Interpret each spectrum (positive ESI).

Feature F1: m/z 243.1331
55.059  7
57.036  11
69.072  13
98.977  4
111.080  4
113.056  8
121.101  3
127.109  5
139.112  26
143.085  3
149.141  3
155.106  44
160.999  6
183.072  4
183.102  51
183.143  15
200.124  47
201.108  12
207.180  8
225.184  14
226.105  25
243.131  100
Small ions: 149.141 C5H17N4O+, 139.112 C9H15O+. Elutes at 0.5 min.

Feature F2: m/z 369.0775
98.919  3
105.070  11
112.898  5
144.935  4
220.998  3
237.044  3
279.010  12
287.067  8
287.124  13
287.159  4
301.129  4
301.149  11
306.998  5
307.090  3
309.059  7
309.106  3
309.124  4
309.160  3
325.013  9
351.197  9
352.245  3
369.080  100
Small ions: 105.070 C8H9+. Elutes at 0.5 min.

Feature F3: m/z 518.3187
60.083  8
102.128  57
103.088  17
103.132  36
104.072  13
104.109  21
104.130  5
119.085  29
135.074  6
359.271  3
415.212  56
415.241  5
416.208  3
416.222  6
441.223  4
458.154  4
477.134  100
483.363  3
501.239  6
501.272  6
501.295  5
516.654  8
Small ions: 119.085 C9H11+, 102.128 C6H16N+. Elutes at 0.7 min.

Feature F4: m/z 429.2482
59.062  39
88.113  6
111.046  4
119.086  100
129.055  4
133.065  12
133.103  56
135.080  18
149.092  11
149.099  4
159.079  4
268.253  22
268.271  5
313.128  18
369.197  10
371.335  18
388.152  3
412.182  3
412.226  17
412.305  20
Small ions: 119.086 C9H11+, 88.113 C5H14N+. Elutes at 1.1 min.

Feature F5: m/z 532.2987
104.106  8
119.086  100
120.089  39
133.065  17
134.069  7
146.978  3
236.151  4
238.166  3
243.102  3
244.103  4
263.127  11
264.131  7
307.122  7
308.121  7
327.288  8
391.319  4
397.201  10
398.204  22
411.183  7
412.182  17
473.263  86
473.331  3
Small ions: 119.086 C9H11+, 104.106 C5H14NO+. Elutes at 2.2 min.

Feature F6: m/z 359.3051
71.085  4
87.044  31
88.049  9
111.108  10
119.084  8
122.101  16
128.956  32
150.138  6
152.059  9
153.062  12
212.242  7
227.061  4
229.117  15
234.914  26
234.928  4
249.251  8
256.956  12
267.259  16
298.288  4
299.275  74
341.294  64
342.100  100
Precursor loses H2O to 341.294. Small ions: 87.044 C4H7O2+. Elutes at 2.9 min.

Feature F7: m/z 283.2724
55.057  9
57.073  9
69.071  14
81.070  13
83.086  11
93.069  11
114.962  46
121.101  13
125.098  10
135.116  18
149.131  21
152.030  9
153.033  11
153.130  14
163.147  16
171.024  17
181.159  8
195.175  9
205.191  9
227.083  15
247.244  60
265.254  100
Small ions: 83.086 C6H11+, 81.070 C6H9+. Elutes at 3.1 min.

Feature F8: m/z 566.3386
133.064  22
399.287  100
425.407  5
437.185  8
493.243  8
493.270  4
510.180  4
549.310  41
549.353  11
Precursor loses NH3 to 549.310. Candidate ion formulas, none certain: C27H52NO9S+ (score 0.09, explains 74%). Elutes at 5.1 min.

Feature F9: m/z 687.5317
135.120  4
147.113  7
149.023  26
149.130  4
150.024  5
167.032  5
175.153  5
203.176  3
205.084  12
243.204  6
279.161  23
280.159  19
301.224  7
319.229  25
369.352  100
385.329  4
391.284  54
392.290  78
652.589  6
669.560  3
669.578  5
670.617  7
Tentative composition C41H76KO5+. Elutes at 8.6 min.
Peak assignments: 149.023 = C8H5O3+ | 205.084 = C12H13O3+ | 279.161 = C16H23O4+ | 280.159 = C18H25K+• | 369.352 = C27H45+ | 391.284 = C24H39O4+ | 392.290 = C24H40O4+•

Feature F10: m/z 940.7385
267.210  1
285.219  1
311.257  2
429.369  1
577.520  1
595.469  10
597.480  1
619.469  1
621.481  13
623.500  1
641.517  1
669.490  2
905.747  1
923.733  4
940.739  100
Ion formula C61H98NO6+; adduct and structure open. Class: Glycerolipids. Confidence 0.99. Elutes at 9.7 min.
Peak assignments: 267.210 = C20H27+ | 311.257 = C19H35O3+ | 429.369 = C29H49O2+ | 577.520 = C37H69O4+ | 595.469 = C39H63O4+ | 619.469 = C41H63O4+ | 623.500 = C41H67O4+ | 669.490 = C45H65O4+ | 923.733 = C61H97NO5+• | 940.739 = C61H98NO6+ precursor

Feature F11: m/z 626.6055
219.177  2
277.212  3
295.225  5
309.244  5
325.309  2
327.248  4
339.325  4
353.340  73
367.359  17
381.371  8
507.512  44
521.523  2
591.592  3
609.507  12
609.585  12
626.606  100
Candidate ion formulas, none certain: C39H80NO4+ (score 0.80, explains 76%). If right, neutral C39H76O4, [M+NH4]+. Assuming C39H80NO4+: assigned ions: 609.585 C39H77O4+, 507.512 C34H67O2+, 381.371 C25H49O2+, 367.359 C24H47O2+, 353.340 C23H45O2+, 339.325 C22H43O2+, 295.225 C18H31O3+. Elutes at 9.7 min.

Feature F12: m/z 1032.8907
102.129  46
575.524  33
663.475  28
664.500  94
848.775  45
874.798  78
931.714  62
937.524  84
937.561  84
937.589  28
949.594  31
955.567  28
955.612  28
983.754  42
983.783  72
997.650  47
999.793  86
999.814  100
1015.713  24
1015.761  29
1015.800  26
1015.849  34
Tentative composition C67H118NO6+. Elutes at 10.4 min.

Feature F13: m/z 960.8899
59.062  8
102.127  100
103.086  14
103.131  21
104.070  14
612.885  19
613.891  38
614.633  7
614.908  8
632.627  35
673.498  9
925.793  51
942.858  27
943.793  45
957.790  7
Tentative composition C61H118NO6+. This scan alone may not settle the call. Elutes at 10.5 min.

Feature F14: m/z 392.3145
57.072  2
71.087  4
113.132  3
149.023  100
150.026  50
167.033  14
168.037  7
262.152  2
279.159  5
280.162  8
Tentative composition C24H42NO3+. This spectrum alone may not be enough to confirm it. Confidence 0.77. Elutes at 12.2 min.
Peak assignments: 149.023 = C8H5O3+

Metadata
Organism: Mus musculus
Strain: C57BL/6
Treatment: high-fat diet plus streptozotocin, diet reversed to control
Material: plasma
Time: 24 weeks of age
Dataset: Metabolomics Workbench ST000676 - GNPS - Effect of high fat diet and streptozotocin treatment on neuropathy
